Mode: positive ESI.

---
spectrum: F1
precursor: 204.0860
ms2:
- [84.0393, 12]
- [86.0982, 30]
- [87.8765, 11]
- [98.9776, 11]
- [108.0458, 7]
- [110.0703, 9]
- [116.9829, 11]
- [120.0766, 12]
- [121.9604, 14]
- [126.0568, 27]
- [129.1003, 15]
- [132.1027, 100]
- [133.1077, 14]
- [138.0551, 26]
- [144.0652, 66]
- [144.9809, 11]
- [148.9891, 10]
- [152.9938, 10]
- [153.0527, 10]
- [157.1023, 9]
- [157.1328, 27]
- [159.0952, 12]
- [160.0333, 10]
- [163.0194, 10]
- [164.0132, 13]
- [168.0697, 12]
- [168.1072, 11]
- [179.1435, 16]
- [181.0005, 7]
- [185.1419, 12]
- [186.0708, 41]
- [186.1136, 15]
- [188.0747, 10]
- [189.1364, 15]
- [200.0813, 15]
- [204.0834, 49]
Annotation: The ion is C8H14NO5+. May be an in-source fragment. RT = 1.4 min

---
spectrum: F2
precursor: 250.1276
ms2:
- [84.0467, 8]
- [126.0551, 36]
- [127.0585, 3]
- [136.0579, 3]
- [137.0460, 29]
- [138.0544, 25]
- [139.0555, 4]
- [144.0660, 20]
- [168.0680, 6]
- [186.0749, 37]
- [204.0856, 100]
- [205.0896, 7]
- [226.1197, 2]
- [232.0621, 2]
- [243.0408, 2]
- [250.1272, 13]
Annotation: [M+H]+ of C10H19NO6; best candidate, uncertain: CCOC1OC(CO)C(O)C(O)C1NC(C)=O. Class: Organooxygen compounds. A better scan would help confirm this. RT = 1.4 min.
Peak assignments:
250.1272 precursor
204.0856 C8H14NO5+ (C2H6O lost)
144.0660 C6H10NO3+ (C4H10O3 lost)
138.0544 C7H8NO2+ (C3H12O4 lost)
126.0551 C6H8NO2+ (C4H12O4 lost)
Structure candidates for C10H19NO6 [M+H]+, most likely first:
CCOC1OC(CO)C(O)C(O)C1NC(C)=O: 0.61
COC1OC(CO)C(O)C(OC)C1NC(C)=O: 0.03
not listed: 0.36

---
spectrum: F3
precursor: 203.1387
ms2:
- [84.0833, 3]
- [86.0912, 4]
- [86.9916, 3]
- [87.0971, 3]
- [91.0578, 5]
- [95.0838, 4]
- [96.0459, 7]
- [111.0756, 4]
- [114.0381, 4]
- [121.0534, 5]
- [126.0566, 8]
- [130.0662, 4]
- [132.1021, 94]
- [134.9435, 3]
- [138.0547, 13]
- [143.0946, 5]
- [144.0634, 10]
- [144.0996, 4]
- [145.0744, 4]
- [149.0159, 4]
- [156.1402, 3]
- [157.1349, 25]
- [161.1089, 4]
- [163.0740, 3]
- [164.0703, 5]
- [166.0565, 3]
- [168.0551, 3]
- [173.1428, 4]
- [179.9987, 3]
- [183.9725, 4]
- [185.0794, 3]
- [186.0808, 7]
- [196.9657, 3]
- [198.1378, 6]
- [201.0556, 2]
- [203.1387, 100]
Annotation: Ion C9H19N2O3+, likely [M+H]+ of C9H18N2O3; structure open. Class: Carboxylic acids and derivatives. RT = 1.4 min.
Peak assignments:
203.1387 precursor
132.1021 C6H14NO2+ (C3H5NO lost)
Structure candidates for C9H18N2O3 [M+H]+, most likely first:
Ala-Ile, CCC(C)C(NC(=O)C(C)N)C(=O)O: 0.09
Ala-Leu, CC(C)CC(NC(=O)C(C)N)C(=O)O: 0.04
not listed: 0.87

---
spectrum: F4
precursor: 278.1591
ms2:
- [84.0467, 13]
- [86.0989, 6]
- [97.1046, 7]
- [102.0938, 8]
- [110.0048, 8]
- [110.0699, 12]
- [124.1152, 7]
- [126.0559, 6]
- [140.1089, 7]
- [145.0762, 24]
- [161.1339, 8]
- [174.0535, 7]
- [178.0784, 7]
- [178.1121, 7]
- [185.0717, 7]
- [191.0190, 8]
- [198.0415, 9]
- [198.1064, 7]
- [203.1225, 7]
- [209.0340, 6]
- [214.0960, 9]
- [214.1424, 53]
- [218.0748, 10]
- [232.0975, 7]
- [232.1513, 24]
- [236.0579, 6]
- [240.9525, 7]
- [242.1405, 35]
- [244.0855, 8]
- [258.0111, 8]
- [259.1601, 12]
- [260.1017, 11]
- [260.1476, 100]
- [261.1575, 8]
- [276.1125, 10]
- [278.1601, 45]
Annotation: The ion is C12H24NO6+. A better scan would help confirm this. RT = 1.4 min

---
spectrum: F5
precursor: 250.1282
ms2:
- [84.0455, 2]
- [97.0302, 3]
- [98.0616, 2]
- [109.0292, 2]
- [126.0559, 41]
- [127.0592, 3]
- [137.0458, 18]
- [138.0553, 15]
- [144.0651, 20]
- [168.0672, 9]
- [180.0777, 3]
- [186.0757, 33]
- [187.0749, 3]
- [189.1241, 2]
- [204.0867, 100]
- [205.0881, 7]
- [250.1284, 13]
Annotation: [M+H]+ of C10H19NO6; best candidate, uncertain: CCOC1OC(CO)C(O)C(O)C1NC(C)=O. Class: Organooxygen compounds. RT = 1.4 min.
Peak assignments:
250.1284 precursor
204.0867 C8H14NO5+ (C2H6O lost)
186.0757 C8H12NO4+ (C2H8O2 lost)
144.0651 C6H10NO3+ (C4H10O3 lost)
138.0553 C7H8NO2+ (C3H12O4 lost)
126.0559 C6H8NO2+ (C4H12O4 lost)
Structure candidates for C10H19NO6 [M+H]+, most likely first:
CCOC1OC(CO)C(O)C(O)C1NC(C)=O: 0.61
not listed: 0.39

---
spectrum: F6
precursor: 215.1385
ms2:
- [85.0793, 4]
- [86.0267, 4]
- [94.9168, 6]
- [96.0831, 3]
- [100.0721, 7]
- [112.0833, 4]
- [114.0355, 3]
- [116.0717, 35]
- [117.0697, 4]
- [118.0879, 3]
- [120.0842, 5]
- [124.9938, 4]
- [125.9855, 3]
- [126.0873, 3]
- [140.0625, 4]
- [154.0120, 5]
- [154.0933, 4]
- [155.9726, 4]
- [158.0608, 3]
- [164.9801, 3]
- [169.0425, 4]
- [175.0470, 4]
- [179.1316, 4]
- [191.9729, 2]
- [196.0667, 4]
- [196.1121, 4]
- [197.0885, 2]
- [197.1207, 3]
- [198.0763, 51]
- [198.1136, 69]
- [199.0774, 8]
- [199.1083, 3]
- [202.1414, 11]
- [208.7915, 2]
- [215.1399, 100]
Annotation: The ion is C10H19N2O3+. A better scan would help confirm this. RT = 1.5 min

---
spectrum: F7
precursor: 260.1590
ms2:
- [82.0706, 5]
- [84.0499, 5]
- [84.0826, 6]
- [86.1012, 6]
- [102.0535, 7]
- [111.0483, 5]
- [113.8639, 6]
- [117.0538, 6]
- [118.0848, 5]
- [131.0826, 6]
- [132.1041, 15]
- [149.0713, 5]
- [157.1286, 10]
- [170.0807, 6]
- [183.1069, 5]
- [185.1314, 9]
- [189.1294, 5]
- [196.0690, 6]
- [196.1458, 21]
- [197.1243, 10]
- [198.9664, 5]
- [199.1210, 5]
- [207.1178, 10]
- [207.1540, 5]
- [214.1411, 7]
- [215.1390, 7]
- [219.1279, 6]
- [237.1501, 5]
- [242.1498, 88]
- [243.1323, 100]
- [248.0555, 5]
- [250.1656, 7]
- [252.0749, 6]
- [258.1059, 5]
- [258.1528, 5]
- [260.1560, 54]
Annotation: Mass differences fit NH3 to 243.1323, H2O to 242.1498. Fragments with one fitting formula: 117.0538 C5H9O3+. RT = 1.5 min

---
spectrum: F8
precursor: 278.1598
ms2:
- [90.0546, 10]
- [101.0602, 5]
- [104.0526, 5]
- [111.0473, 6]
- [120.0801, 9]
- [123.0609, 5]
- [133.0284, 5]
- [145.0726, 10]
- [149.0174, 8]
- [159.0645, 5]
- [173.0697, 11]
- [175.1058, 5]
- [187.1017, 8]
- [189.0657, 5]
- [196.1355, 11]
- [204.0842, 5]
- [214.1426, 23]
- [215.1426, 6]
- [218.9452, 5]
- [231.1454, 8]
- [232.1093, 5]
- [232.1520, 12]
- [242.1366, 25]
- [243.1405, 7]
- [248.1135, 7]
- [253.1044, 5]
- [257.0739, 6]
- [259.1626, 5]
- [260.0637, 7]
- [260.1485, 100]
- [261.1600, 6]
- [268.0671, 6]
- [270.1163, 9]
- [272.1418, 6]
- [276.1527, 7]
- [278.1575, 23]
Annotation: Ion C12H24NO6+, likely [M+H]+ of C12H23NO6; structure open. A better scan would help confirm this. RT = 1.5 min.
Peak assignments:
278.1575 precursor
260.1485 C12H22NO5+ (H2O lost)
248.1135 C10H18NO6+ (C2H6 lost)
159.0645 C7H11O4+ (C5H13NO2 lost)
133.0284 C8H5O2+ (C4H19NO4 lost)
120.0801 C8H10N+ (C4H14O6 lost)
101.0602 C5H9O2+ (C7H15NO4 lost)
90.0546 C3H8NO2+ (C9H16O4 lost)

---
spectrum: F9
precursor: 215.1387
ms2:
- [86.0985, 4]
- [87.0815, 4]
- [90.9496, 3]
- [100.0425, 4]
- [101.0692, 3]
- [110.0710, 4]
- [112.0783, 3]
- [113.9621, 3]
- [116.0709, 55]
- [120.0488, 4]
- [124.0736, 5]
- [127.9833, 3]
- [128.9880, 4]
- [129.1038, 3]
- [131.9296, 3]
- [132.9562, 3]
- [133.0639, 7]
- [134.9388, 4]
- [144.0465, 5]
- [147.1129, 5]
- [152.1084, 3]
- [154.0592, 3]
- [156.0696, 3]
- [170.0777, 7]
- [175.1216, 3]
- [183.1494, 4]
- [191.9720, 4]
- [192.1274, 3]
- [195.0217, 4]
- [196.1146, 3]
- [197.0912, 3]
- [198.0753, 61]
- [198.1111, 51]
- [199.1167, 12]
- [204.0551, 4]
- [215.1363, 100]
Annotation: Fragments with one fitting formula: 147.1129 C6H15N2O2+, 116.0709 C5H10NO2+, 87.0815 C5H11O+. RT = 1.5 min

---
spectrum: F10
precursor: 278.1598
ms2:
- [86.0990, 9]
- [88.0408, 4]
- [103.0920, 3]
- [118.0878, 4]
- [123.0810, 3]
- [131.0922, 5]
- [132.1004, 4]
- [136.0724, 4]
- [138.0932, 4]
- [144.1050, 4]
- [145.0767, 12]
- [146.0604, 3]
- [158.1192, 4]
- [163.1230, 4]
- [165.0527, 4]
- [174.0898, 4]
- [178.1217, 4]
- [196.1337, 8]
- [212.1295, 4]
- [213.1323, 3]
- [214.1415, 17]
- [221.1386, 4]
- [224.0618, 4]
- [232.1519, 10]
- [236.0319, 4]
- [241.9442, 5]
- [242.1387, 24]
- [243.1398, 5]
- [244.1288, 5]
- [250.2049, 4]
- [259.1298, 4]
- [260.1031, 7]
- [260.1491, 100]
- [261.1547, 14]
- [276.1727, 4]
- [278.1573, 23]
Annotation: Tentative composition C12H24NO6+. A better scan would help confirm this. RT = 1.5 min.
Peak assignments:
278.1573 precursor
260.1491 C12H22NO5+ (H2O lost)
242.1387 C12H20NO4+ (2 H2O lost)
221.1386 C10H21O5+ (C2H3NO lost)
212.1295 C11H18NO3+ (CH6O3 lost)
196.1337 C11H18NO2+ (CH6O4 lost)
Structure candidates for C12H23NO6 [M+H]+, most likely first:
O=C(O)CCCCCN1CC(O)C(O)C(O)C1CO: 0.10
OCC(O)CC(O)C1CCC2C(O)C(O)C(CO)N12: 0.04
not listed: 0.86

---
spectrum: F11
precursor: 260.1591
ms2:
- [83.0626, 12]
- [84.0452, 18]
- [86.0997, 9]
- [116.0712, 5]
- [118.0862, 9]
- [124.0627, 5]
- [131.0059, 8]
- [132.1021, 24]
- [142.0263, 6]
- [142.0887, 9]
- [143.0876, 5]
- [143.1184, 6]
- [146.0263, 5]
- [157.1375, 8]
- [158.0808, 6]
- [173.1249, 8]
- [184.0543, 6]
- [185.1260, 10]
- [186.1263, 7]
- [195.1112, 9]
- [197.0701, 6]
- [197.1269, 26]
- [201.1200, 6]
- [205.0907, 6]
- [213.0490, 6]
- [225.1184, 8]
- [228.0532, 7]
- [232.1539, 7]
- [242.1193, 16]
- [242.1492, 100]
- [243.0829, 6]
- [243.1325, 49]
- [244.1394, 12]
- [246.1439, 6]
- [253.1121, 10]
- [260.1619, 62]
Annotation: Tentative composition C11H22N3O4+. Class: Carboxylic acids and derivatives. RT = 1.5 min.
Peak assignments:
260.1619 precursor
246.1439 C10H20N3O4+ (CH2 lost)
242.1492 C11H20N3O3+ (H2O lost)
158.0808 C7H12NO3+ (C4H10N2O lost)
143.1184 C7H15N2O+ (C4H7NO3 lost)
132.1021 C6H14NO2+ (C5H8N2O2 lost)
118.0862 C5H12NO2+ (C6H10N2O2 lost)
116.0712 C5H10NO2+ (C6H12N2O2 lost)
84.0452 C4H6NO+ (C7H16N2O3 lost)
Structure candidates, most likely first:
Pyroglutamylleucine, CC(C)CC(NC(=O)C1CCC(=O)N1)C(=O)O as [M+NH4]+: 0.14
NC(C=O)CCCCNC(=O)CCC(N)C(=O)O as [M+H]+: 0.03
not listed: 0.83

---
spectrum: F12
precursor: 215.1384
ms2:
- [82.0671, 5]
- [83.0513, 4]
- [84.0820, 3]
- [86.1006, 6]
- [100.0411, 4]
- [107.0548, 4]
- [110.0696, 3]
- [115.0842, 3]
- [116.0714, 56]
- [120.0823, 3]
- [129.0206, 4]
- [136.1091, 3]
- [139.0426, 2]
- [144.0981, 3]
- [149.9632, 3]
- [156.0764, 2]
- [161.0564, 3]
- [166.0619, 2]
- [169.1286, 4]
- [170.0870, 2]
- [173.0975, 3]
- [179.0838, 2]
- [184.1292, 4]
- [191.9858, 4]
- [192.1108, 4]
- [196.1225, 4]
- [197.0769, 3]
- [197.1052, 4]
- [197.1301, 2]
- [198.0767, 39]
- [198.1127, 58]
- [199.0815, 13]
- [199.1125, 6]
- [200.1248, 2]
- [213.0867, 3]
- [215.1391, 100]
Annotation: Ion C10H19N2O3+, likely [M+H]+ of C10H18N2O3; structure open. Class: Carboxylic acids and derivatives. A better scan would help confirm this. RT = 1.5 min.
Peak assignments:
215.1391 precursor
198.1127 C10H16NO3+ (NH3 lost)
116.0714 C5H10NO2+ (C5H9NO lost)

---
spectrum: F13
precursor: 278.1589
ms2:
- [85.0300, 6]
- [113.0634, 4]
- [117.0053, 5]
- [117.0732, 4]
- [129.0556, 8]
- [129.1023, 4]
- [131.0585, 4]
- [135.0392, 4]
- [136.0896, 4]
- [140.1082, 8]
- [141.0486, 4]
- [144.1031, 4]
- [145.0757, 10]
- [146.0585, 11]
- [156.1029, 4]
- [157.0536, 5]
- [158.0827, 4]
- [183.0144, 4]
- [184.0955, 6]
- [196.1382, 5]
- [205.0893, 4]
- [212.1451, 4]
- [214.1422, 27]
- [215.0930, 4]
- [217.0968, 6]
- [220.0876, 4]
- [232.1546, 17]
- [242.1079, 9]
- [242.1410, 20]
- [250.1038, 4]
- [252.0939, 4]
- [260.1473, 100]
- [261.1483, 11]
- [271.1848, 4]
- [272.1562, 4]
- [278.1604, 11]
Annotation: Tentative composition C12H24NO6+. A better scan would help confirm this. RT = 1.5 min

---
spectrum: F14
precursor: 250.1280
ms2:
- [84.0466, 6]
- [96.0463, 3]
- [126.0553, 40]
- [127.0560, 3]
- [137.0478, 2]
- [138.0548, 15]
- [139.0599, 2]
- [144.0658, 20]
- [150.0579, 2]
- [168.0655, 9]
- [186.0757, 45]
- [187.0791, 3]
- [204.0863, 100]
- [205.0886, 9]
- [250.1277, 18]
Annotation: [M+H]+ of C10H19NO6; best candidate, uncertain: CCOC1OC(CO)C(O)C(O)C1NC(C)=O. Class: Organooxygen compounds. RT = 1.5 min.
Peak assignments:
250.1277 precursor
204.0863 C8H14NO5+ (C2H6O lost)
186.0757 C8H12NO4+ (C2H8O2 lost)
168.0655 C8H10NO3+ (C2H10O3 lost)
144.0658 C6H10NO3+ (C4H10O3 lost)
138.0548 C7H8NO2+ (C3H12O4 lost)
126.0553 C6H8NO2+ (C4H12O4 lost)
Structure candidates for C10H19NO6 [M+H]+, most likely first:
CCOC1OC(CO)C(O)C(O)C1NC(C)=O: 0.62
not listed: 0.38

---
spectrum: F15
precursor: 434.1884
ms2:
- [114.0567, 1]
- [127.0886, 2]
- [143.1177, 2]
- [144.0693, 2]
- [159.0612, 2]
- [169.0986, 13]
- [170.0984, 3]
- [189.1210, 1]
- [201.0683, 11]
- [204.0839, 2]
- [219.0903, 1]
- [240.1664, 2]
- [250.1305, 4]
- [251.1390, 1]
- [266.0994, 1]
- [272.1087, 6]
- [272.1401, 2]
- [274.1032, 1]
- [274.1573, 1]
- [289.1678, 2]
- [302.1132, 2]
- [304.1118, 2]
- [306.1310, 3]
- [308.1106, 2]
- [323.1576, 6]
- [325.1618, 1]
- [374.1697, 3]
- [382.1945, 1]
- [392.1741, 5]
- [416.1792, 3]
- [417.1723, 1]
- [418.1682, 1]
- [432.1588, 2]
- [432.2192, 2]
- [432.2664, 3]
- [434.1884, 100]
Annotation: Ion C17H32N5O4S2+, likely [M+H]+ of C17H31N5O4S2; structure open. A better scan would help confirm this. RT = 1.5 min.
Peak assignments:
434.1884 precursor
416.1792 C17H30N5O3S2+ (H2O lost)
323.1576 C12H27N4O2S2+ (C5H5NO2 lost)
308.1106 C11H22N3O3S2+ (C6H10N2O lost)
306.1310 C12H24N3O2S2+ (C5H8N2O2 lost)
302.1132 C13H22N2O2S2+•
289.1678 C15H21N4O2+ (C2H11NO2S2 lost)
274.1573 C12H24N3O2S+ (C5H8N2O2S lost)
274.1032 C11H20N3OS2+ (C6H12N2O3 lost)
272.1087 C8H22N3O3S2+ (C9H10N2O lost)
266.0994 C9H20N3O2S2+ (C8H12N2O2 lost)
251.1390 C13H19N2O3+ (C4H13N3OS2 lost)
240.1664 C7H22N5O4+ (C10H10S2 lost)
219.0903 C7H15N4O2S+
204.0839 C12H14NS+
144.0693 C9H8N2+•
143.1177 C7H15N2O+

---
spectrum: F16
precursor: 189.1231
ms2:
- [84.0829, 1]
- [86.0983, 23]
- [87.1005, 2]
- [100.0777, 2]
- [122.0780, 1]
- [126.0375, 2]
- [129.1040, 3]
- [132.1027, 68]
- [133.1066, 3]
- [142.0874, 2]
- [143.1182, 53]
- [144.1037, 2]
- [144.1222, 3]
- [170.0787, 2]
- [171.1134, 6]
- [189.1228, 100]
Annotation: The ion is C8H17N2O3+. Class: Carboxylic acids and derivatives. A better scan would help confirm this. RT = 1.5 min.
Peak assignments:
189.1228 precursor
171.1134 C8H15N2O2+ (H2O lost)
143.1182 C7H15N2O+ (CH2O2 lost)
132.1027 C6H14NO2+ (C2H3NO lost)

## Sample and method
Organism: Mus musculus
Mass spectrometer: maXis
Preparation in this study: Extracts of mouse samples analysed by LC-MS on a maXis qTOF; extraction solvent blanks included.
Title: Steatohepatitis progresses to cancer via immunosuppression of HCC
